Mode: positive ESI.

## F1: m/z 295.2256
- tall (over 50%): 157.049
- medium (10 to 50%): 67.055 [C5H7+], 71.086 [C5H11+], 79.055 [C6H7+], 81.070 [C6H9+], 93.070 [C7H9+], 95.049 [C6H7O+], 95.086 [C7H11+], 105.070 [C8H9+], 107.086 [C8H11+], 115.039 [C5H7O3+], 121.101 [C9H13+], 129.018, 133.101 [C10H13+], 135.116 [C10H15+], 147.117 [C11H15+], 149.024, 151.111 [C10H15O+], 158.053, 277.215 [C18H29O2+ loss of H2O]
- short (up to 10%): 69.070 [C5H9+], 83.086 [C6H11+], 91.054 [C7H7+], 109.101 [C8H13+], 119.086 [C9H11+], 133.049, 149.132 [C11H17+], 179.143 [C12H19O+]
Assignment: Ion C18H31O3+, likely [M+H]+ of C18H30O3; structure open. (p = 0.83). Elutes at 600 s.

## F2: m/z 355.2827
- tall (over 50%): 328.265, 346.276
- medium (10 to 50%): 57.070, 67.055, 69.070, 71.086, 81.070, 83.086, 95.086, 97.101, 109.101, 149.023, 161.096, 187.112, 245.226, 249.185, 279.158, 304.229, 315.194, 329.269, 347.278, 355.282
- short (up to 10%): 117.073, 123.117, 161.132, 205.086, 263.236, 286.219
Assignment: Ion formula probably C21H39O4+. Elutes at 601 s.

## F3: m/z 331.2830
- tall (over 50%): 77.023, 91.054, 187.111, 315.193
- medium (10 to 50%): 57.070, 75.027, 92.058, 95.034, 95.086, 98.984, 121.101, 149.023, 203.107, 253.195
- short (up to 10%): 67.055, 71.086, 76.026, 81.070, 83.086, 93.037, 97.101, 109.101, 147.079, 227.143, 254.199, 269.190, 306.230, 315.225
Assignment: Ion C19H39O4+, likely [M+H]+ of C19H38O4; structure open. Much of the strong signal is not assigned to this ion. Elutes at 602 s.

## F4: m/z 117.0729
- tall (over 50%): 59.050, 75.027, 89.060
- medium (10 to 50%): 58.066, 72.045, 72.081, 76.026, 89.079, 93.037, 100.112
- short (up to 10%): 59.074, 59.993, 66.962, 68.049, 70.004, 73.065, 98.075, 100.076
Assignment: Ion formula probably C6H13S+. This scan alone may not settle the call. Much of the strong signal is not assigned to this ion. Elutes at 602 s.

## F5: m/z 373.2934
- tall (over 50%): 81.070 [C6H9+], 95.086 [C7H11+], 109.101 [C8H13+]
- medium (10 to 50%): 57.071 [C4H9+], 67.055 [C5H7+], 69.070 [C5H9+], 71.086 [C5H11+], 83.086 [C6H11+], 97.101 [C7H13+], 123.117 [C9H15+], 137.132 [C10H17+], 155.143 [C10H19O+], 161.133 [C12H17+], 245.227 [C18H29+], 253.252 [C17H33O+], 263.237 [C18H31O+]
- short (up to 10%): 55.055 [C4H7+], 63.948, 72.921, 79.876, 93.071 [C7H9+], 107.086 [C8H11+], 115.040, 133.101 [C10H13+], 135.116 [C10H15+], 146.049, 147.116 [C11H15+]
Assignment: A weak lead: MG 18:1;O, C21H40O5, [M+H]+. (p = 0.55). Elutes at 602 s.

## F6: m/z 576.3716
- tall (over 50%): 171.101 [C9H15O3+], 227.127 [C12H19O4+]
- medium (10 to 50%): 97.101 [C7H13+], 125.096 [C8H13O+], 189.111 [C9H17O4+], 371.240 [C20H35O6+], 397.220
- short (up to 10%): 57.070 [C4H9+], 74.944, 109.101 [C8H13+], 141.947, 149.023 [C8H5O3+], 151.912, 153.091 [C9H13O2+], 167.974, 245.139 [C12H21O5+], 299.111 [C14H19O7+], 372.244, 415.232 [C21H35O8+]
Assignment: Ion formula probably C29H54NO10+. Elutes at 603 s.

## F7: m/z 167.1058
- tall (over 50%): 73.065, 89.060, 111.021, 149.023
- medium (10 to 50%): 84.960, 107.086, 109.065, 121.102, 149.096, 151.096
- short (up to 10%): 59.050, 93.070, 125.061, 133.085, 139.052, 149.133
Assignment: The ion is C10H15O2+. Much of the strong signal is not assigned to this ion. Elutes at 605 s.

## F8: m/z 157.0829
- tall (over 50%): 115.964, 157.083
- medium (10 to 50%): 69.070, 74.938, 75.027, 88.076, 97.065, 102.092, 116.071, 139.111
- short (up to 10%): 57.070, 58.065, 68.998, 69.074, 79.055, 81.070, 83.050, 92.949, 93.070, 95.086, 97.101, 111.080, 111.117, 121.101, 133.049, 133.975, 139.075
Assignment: The ion is C6H14NaO3+. Another ion of the same compound would help confirm this. Much of the strong signal is not assigned to this ion. Elutes at 606 s.

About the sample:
The study covers: Bacteria, Fungi
MS platform: Q Exactive Plus
Preparation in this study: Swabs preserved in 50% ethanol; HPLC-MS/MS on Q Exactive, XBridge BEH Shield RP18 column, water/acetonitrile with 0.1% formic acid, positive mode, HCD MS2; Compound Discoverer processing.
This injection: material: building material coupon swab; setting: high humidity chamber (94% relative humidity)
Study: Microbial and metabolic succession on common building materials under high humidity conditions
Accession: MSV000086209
